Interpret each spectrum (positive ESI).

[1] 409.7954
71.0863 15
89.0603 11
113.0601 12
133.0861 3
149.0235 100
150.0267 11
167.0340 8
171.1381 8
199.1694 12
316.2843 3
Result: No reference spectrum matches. No formula scored well. By mass alone: 113.0601 C6H9O2+, 89.0603 C4H9O2+, 71.0863 C5H11+. It comes off at 19.9 min.

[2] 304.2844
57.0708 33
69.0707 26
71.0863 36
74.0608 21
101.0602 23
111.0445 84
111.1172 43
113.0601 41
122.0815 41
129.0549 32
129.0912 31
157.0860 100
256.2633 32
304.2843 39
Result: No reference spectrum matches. No formula scored well. By mass alone: 122.0815 C4H12NO3+, 101.0602 C5H9O2+, 74.0608 C3H8NO+, 71.0863 C5H11+, 69.0707 C5H9+, 57.0708 C4H9+. It comes off at 19.8 min.

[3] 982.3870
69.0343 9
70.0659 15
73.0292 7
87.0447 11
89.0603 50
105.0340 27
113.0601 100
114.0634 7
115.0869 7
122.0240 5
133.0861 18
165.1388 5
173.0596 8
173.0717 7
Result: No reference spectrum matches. No formula scored well. By mass alone: 115.0869 C5H11N2O+, 113.0601 C6H9O2+, 89.0603 C4H9O2+, 87.0447 C4H7O2+, 73.0292 C3H5O2+, 70.0659 C4H8N+, 69.0343 C4H5O+. It comes off at 20.1 min.

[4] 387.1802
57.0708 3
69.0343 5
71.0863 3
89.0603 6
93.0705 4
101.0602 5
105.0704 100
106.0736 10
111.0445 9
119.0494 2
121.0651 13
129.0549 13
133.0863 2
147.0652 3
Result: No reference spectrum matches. No formula scored well. By mass alone: 129.0549 C6H9O3+, 121.0651 C8H9O+, 111.0445 C6H7O2+, 105.0704 C8H9+, 89.0603 C4H9O2+, 69.0343 C4H5O+. It comes off at 20.1 min.

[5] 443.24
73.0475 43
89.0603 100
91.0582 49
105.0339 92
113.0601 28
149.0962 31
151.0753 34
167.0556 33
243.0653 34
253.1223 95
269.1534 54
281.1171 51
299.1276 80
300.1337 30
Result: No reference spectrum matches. No formula scored well. By mass alone: 113.0601 C6H9O2+, 89.0603 C4H9O2+. It comes off at 20.3 min.

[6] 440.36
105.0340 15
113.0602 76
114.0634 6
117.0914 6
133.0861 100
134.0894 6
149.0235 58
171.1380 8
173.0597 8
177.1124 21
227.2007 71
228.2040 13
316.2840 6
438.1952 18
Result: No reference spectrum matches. No formula scored well. By mass alone: 117.0914 C6H13O2+, 113.0602 C6H9O2+. It comes off at 19.8 min.

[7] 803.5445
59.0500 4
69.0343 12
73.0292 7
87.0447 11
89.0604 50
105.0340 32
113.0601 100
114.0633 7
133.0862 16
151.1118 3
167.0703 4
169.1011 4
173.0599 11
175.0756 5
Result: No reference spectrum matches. No formula scored well. By mass alone: 113.0601 C6H9O2+, 89.0604 C4H9O2+, 87.0447 C4H7O2+, 73.0292 C3H5O2+, 69.0343 C4H5O+. It comes off at 19.8 min.

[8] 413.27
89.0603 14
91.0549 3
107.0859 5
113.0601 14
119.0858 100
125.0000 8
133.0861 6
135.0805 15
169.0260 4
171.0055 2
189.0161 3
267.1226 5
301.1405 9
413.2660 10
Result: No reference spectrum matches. No formula scored well. By mass alone: 119.0858 C9H11+, 113.0601 C6H9O2+, 89.0603 C4H9O2+. It comes off at 20.3 min.

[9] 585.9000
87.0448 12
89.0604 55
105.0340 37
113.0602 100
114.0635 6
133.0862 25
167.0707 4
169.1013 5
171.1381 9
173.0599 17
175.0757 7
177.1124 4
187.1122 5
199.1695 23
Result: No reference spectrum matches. No formula scored well. By mass alone: 113.0602 C6H9O2+, 89.0604 C4H9O2+, 87.0448 C4H7O2+. It comes off at 19.8 min.

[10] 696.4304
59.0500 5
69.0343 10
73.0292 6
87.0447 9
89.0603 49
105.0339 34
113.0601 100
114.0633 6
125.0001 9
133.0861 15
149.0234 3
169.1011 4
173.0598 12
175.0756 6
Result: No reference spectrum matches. No formula scored well. By mass alone: 113.0601 C6H9O2+, 89.0603 C4H9O2+, 87.0447 C4H7O2+, 73.0292 C3H5O2+, 69.0343 C4H5O+. It comes off at 20.2 min.

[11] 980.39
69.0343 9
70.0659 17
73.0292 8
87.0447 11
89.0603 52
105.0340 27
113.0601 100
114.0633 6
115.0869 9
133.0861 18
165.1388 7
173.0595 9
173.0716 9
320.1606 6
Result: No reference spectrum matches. No formula scored well. By mass alone: 115.0869 C5H11N2O+, 113.0601 C6H9O2+, 89.0603 C4H9O2+, 87.0447 C4H7O2+, 73.0292 C3H5O2+, 70.0659 C4H8N+, 69.0343 C4H5O+. It comes off at 20.1 min.

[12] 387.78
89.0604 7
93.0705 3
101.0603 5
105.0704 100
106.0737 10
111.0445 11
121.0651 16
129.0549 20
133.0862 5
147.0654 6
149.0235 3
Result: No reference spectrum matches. No formula scored well. By mass alone: 129.0549 C6H9O3+, 121.0651 C8H9O+, 111.0445 C6H7O2+, 105.0704 C8H9+, 101.0603 C5H9O2+, 89.0604 C4H9O2+. It comes off at 20.2 min.

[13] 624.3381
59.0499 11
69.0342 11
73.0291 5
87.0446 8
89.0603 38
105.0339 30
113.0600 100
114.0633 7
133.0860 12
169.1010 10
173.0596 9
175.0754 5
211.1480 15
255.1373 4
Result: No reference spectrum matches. No formula scored well. By mass alone: 113.0600 C6H9O2+, 89.0603 C4H9O2+, 87.0446 C4H7O2+, 69.0342 C4H5O+, 59.0499 C3H7O+. It comes off at 20.0 min.

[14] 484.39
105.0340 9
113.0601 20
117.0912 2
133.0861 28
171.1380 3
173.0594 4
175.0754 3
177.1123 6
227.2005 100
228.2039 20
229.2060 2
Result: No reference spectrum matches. No formula scored well. By mass alone: 113.0601 C6H9O2+. It comes off at 19.8 min.

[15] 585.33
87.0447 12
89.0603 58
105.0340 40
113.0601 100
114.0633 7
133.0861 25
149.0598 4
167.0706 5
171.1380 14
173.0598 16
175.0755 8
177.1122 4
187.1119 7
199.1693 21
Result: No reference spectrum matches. No formula scored well. By mass alone: 113.0601 C6H9O2+, 89.0603 C4H9O2+, 87.0447 C4H7O2+. It comes off at 19.8 min.

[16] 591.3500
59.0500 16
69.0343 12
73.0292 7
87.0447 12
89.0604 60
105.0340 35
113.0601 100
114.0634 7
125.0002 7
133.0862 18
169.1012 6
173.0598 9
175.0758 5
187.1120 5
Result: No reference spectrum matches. No formula scored well. By mass alone: 113.0601 C6H9O2+, 89.0604 C4H9O2+, 87.0447 C4H7O2+, 73.0292 C3H5O2+, 69.0343 C4H5O+, 59.0500 C3H7O+. It comes off at 19.9 min.

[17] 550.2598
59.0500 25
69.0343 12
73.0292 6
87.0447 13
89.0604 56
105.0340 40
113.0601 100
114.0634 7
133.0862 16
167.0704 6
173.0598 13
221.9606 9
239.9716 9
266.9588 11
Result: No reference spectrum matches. No formula scored well. By mass alone: 113.0601 C6H9O2+, 89.0604 C4H9O2+, 87.0447 C4H7O2+, 73.0292 C3H5O2+, 69.0343 C4H5O+, 59.0500 C3H7O+. It comes off at 19.8 min.

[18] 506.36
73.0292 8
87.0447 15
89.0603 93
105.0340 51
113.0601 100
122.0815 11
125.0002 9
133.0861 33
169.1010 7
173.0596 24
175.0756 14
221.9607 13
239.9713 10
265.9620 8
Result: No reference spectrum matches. No formula scored well. By mass alone: 122.0815 C4H12NO3+, 113.0601 C6H9O2+, 89.0603 C4H9O2+, 87.0447 C4H7O2+, 73.0292 C3H5O2+. It comes off at 20.0 min.

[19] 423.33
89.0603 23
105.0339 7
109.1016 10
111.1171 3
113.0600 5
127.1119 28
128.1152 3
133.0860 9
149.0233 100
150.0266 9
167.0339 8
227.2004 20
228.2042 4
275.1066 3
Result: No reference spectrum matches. No formula scored well. By mass alone: 113.0600 C6H9O2+, 109.1016 C8H13+, 89.0603 C4H9O2+. It comes off at 20.1 min.

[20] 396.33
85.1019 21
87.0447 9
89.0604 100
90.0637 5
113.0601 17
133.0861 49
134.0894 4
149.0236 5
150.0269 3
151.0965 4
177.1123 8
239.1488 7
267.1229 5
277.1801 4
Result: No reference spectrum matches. No formula scored well. By mass alone: 113.0601 C6H9O2+, 89.0604 C4H9O2+, 87.0447 C4H7O2+, 85.1019 C6H13+. It comes off at 19.9 min.

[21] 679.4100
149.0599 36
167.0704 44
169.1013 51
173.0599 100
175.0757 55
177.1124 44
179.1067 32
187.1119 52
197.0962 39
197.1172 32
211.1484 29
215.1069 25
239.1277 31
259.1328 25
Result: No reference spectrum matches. No formula scored well. It comes off at 19.8 min.

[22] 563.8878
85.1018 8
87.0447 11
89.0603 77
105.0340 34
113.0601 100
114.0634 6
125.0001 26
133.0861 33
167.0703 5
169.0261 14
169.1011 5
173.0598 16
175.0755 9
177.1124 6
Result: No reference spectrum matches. No formula scored well. By mass alone: 113.0601 C6H9O2+, 89.0603 C4H9O2+, 87.0447 C4H7O2+, 85.1018 C6H13+. It comes off at 20.1 min.

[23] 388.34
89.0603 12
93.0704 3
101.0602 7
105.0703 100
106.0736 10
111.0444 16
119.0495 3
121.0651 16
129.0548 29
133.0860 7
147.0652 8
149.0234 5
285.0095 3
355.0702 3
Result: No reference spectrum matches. No formula scored well. By mass alone: 121.0651 C8H9O+, 111.0444 C6H7O2+, 105.0703 C8H9+, 101.0602 C5H9O2+, 89.0603 C4H9O2+. It comes off at 20.0 min.

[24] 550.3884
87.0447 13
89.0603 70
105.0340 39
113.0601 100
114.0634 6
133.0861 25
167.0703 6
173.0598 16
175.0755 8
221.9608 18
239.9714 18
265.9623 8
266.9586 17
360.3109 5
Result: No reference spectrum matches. No formula scored well. By mass alone: 113.0601 C6H9O2+, 89.0603 C4H9O2+, 87.0447 C4H7O2+. It comes off at 20.2 min.

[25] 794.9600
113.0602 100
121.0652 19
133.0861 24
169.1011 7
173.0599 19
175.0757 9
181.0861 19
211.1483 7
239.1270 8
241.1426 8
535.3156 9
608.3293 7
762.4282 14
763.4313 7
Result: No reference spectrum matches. No formula scored well. By mass alone: 121.0652 C8H9O+, 113.0602 C6H9O2+. It comes off at 20.2 min.

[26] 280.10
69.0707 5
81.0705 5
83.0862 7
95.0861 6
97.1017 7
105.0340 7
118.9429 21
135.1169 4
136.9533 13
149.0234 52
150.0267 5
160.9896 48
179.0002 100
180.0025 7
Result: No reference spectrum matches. No formula scored well. By mass alone: 97.1017 C7H13+, 95.0861 C7H11+, 83.0862 C6H11+, 69.0707 C5H9+. It comes off at 19.8 min.

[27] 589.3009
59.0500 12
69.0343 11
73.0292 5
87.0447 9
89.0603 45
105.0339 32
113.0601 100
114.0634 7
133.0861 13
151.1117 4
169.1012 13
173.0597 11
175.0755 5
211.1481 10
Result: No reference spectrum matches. No formula scored well. By mass alone: 113.0601 C6H9O2+, 89.0603 C4H9O2+, 87.0447 C4H7O2+, 69.0343 C4H5O+, 59.0500 C3H7O+. It comes off at 20.1 min.

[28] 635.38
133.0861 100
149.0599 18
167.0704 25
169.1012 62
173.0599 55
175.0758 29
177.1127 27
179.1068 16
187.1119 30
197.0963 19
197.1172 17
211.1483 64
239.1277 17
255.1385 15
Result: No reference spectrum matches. No formula scored well. It comes off at 19.8 min.

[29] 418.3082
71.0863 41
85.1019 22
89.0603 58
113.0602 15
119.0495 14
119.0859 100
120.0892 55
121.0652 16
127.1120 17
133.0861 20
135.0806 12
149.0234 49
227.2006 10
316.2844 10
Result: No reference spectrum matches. No formula scored well. By mass alone: 121.0652 C8H9O+, 119.0859 C9H11+, 113.0602 C6H9O2+, 89.0603 C4H9O2+, 85.1019 C6H13+, 71.0863 C5H11+. It comes off at 19.9 min.

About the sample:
Species: Theonella swinhoei
Mass spectrometer: Q Exactive
Study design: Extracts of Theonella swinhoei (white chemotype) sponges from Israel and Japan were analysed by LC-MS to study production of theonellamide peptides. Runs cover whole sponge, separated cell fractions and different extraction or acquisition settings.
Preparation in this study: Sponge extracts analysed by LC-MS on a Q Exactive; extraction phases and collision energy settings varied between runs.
Dataset: Theonella swinhoei (white chemotype)
